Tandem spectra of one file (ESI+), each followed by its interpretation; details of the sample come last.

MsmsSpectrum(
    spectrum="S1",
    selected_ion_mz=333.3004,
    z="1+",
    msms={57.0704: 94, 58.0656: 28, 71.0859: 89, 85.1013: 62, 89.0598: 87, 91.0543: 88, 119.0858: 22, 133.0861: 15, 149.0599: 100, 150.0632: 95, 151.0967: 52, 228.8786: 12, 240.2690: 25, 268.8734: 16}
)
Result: Likely formula C19H40O4 ([M+H]+, ion C19H41O4+). A better scan would help confirm this. Eluted at 5.3 min.
Candidates for C19H40O4 [M+H]+, with the chance of each: 2-[2-(2-tridecoxyethoxy)ethoxy]ethanol, CCCCCCCCCCCCCOCCOCCOCCO (45%); 2-[2-[2-(11-methyldodecoxy)ethoxy]ethoxy]ethanol, CC(C)CCCCCCCCCCOCCOCCOCCO (5%); something else (50%)
Peak formulas, by exact mass: 57.0704 C4H9+; 71.0859 C5H11+; 85.1013 C6H13+; 91.0543 C7H7+; 119.0858 C9H11+; 151.0967 C6H15O4+

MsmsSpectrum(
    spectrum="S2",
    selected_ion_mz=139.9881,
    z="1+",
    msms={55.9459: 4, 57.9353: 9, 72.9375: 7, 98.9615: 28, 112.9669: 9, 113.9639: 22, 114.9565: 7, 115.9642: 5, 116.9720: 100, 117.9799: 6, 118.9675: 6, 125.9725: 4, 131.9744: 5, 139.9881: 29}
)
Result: Reads as inorganic or metal-containing ion. Eluted at 5.3 min.

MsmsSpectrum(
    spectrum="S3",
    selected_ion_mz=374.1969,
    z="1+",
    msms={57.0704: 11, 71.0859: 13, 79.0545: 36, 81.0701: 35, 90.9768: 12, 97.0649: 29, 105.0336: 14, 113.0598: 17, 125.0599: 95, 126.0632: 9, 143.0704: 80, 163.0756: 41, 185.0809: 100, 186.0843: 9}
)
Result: Tentative composition C21H28NO5+. Eluted at 5.4 min.
Peak formulas, by exact mass: 57.0704 C4H9+; 71.0859 C5H11+; 79.0545 C6H7+; 81.0701 C6H9+; 97.0649 C6H9O+; 105.0336 C7H5O+; 113.0598 C6H9O2+; 125.0599 C7H9O2+; 143.0704 C7H11O3+; 163.0756 C10H11O2+; 185.0809 C9H13O4+

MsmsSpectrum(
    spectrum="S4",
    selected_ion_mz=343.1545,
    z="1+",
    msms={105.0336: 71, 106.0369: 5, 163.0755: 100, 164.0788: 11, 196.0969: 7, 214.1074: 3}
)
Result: Tentatively Di(propylene glycol) dibenzoate, CC(COCC(C)OC(=O)c1ccccc1)OC(=O)c1ccccc1 (C20H22O5, [M+H]+). Class: Benzene and substituted derivatives. Eluted at 5.4 min.
Candidates for C20H22O5 [M+H]+, with the chance of each: Di(propylene glycol) dibenzoate, CC(COCC(C)OC(=O)c1ccccc1)OC(=O)c1ccccc1 (61%); 2-(2-benzoyloxypropoxy)propyl benzoate, CC(COC(=O)c1ccccc1)OCC(C)OC(=O)c1ccccc1 (11%); 3-(3-benzoyloxypropoxy)propyl benzoate, O=C(OCCCOCCCOC(=O)c1ccccc1)c1ccccc1 (10%); 2-(1-benzoyloxypropan-2-yloxy)propyl benzoate, CC(COC(=O)c1ccccc1)OC(C)COC(=O)c1ccccc1 (9%); something else (9%)
Peak formulas, by exact mass: 105.0336 C7H5O+; 163.0755 C10H11O2+

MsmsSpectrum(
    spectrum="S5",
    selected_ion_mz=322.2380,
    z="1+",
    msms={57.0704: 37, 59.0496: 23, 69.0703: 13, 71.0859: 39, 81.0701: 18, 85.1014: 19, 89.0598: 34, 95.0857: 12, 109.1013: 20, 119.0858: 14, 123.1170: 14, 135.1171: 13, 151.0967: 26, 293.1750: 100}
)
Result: Likely formula C19H28O3 ([M+NH4]+, ion C19H32NO3+). Eluted at 5.3 min.
Peak formulas, by exact mass: 57.0704 C4H9+; 59.0496 C3H7O+; 69.0703 C5H9+; 71.0859 C5H11+; 81.0701 C6H9+; 85.1014 C6H13+; 95.0857 C7H11+; 109.1013 C8H13+; 119.0858 C9H11+; 123.1170 C9H15+; 135.1171 C10H15+

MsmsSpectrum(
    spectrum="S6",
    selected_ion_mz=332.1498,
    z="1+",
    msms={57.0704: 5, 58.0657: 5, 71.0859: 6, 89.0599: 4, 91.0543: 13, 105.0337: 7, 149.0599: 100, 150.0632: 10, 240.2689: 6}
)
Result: Likely Diethylene glycol dibenzoate, O=C(OCCOCCOC(=O)c1ccccc1)c1ccccc1 or a close isomer (C18H18O5, [M+NH4]+). Eluted at 5.2 min.
Candidates for C18H18O5 [M+NH4]+, with the chance of each: Diethylene glycol dibenzoate, O=C(OCCOCCOC(=O)c1ccccc1)c1ccccc1 (47%); something else (53%)
Peak formulas, by exact mass: 57.0704 C4H9+; 71.0859 C5H11+; 91.0543 C7H7+; 105.0337 C7H5O+; 149.0599 C9H9O2+

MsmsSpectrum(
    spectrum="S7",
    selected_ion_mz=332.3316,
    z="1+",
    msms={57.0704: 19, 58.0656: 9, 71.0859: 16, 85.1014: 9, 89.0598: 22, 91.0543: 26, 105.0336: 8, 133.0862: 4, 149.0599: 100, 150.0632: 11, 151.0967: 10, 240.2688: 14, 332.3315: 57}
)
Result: Composition C23H42N+; not identified further. Much of the strong signal is not assigned to this ion. Eluted at 5.4 min.

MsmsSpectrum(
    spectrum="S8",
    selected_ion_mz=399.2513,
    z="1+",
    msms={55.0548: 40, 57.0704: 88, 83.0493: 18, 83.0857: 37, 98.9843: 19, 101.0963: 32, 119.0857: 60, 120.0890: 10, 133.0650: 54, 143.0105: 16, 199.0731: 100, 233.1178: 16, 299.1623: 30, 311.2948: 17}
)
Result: Tentatively Tri(butoxyethyl)phosphate, CCCCOCCOP(=O)(OCCOCCCC)OCCOCCCC (C18H39O7P, [M+H]+). Eluted at 5.3 min.
Candidates for C18H39O7P [M+H]+, with the chance of each: Tri(butoxyethyl)phosphate, CCCCOCCOP(=O)(OCCOCCCC)OCCOCCCC (58%); something else (42%)
Peak formulas, by exact mass: 55.0548 C4H7+; 57.0704 C4H9+; 83.0493 C5H7O+; 83.0857 C6H11+; 98.9843 H4O4P+; 101.0963 C6H13O+; 119.0857 C9H11+; 133.0650 C9H9O+; 143.0105 C2H8O5P+; 199.0731 C6H16O5P+; 299.1623 C12H28O6P+

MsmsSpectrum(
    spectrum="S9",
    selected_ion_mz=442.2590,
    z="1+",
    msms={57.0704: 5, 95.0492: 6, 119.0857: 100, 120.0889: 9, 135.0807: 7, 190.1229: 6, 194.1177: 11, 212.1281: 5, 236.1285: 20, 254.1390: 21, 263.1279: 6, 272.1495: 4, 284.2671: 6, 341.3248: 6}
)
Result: Tentative composition C26H36NO5+. This spectrum alone may not be enough to confirm it. Eluted at 5.4 min.
Peak formulas, by exact mass: 57.0704 C4H9+; 95.0492 C6H7O+; 119.0857 C9H11+; 135.0807 C9H11O+; 190.1229 C12H16NO+; 194.1177 C11H16NO2+; 212.1281 C11H18NO3+; 236.1285 C13H18NO3+; 254.1390 C13H20NO4+; 263.1279 C15H19O4+; 272.1495 C13H22NO5+

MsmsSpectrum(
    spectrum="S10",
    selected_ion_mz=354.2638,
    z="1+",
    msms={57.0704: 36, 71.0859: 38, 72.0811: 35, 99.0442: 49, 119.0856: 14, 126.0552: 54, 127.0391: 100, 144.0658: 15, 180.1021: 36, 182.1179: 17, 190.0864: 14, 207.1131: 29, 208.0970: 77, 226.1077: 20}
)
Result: Tentative composition C20H36NO4+. A better scan would help confirm this. Eluted at 5.3 min.
Peak formulas, by exact mass: 57.0704 C4H9+; 71.0859 C5H11+; 72.0811 C4H10N+; 99.0442 C5H7O2+; 119.0856 C9H11+; 126.0552 C6H8NO2+; 127.0391 C6H7O3+; 144.0658 C6H10NO3+; 180.1021 C10H14NO2+; 182.1179 C10H16NO2+; 190.0864 C11H12NO2+; 226.1077 C11H16NO4+

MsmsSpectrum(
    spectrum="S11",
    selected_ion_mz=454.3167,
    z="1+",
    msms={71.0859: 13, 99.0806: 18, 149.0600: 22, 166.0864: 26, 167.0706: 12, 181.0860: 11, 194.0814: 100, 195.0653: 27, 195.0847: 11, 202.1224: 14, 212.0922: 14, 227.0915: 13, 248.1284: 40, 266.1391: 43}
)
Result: Tentative formulas, best first: C25H44NO6+ 0.87. If C25H44NO6+: main product ions: 266.1391 C14H20NO4+, 248.1284 C14H18NO3+, 227.0915 C11H15O5+, 212.0922 C10H14NO4+, 202.1224 C13H16NO+, 195.0653 C10H11O4+, 194.0814 C10H12NO3+, 181.0860 C10H13O3+, 167.0706 C9H11O3+, 166.0864 C9H12NO2+, 149.0600 C9H9O2+, 99.0806 C6H11O+, 71.0859 C5H11+. Eluted at 5.3 min.

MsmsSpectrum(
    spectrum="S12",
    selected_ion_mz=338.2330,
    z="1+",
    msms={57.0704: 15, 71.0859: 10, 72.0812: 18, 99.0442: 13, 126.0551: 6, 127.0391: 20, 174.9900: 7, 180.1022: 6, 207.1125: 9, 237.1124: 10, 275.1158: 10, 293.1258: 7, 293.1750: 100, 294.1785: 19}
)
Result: Tentative composition C19H32NO4+. Eluted at 5.3 min.
Peak formulas, by exact mass: 57.0704 C4H9+; 71.0859 C5H11+; 72.0812 C4H10N+; 99.0442 C5H7O2+; 126.0551 C6H8NO2+; 127.0391 C6H7O3+; 180.1022 C10H14NO2+; 237.1124 C13H17O4+; 293.1750 C17H25O4+ loss of C2H7N

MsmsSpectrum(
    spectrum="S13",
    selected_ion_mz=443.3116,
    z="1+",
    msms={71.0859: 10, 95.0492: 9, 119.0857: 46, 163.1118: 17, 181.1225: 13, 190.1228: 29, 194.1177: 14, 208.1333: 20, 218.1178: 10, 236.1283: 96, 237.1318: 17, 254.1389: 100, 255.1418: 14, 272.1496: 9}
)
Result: Tentative formulas, best first: C23H43N2O6+ 0.63. If C23H43N2O6+: peaks explained: 272.1496 C13H22NO5+, 254.1389 C13H20NO4+, 236.1283 C13H18NO3+, 218.1178 C13H16NO2+, 208.1333 C12H18NO2+, 194.1177 C11H16NO2+, 190.1228 C12H16NO+, 181.1225 C11H17O2+, 163.1118 C11H15O+, 119.0857 C9H11+, 95.0492 C6H7O+, 71.0859 C5H11+. Eluted at 5.3 min.

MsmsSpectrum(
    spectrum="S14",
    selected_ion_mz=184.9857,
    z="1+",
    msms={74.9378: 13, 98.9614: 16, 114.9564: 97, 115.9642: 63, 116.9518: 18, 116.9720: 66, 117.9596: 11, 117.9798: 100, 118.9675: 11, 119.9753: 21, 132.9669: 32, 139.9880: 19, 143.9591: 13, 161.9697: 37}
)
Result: Reads as inorganic or metal-containing ion. Eluted at 5.5 min.

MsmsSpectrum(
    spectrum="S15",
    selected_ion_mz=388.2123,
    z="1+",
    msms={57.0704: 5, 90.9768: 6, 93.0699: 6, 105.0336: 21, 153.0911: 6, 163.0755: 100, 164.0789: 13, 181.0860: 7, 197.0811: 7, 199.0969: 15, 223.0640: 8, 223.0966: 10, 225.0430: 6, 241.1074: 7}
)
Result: Likely formula C22H26O5 ([M+NH4]+, ion C22H30NO5+). Eluted at 5.4 min.
Peak formulas, by exact mass: 57.0704 C4H9+; 93.0699 C7H9+; 105.0336 C7H5O+; 153.0911 C9H13O2+; 163.0755 C10H11O2+; 181.0860 C10H13O3+; 197.0811 C10H13O4+; 199.0969 C10H15O4+; 223.0966 C12H15O4+; 241.1074 C12H17O5+

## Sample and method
Organism: Mus musculus
Instrument: Q Exactive
This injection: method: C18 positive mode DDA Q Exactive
Title: Maternal Infant Mouse Antibiotics
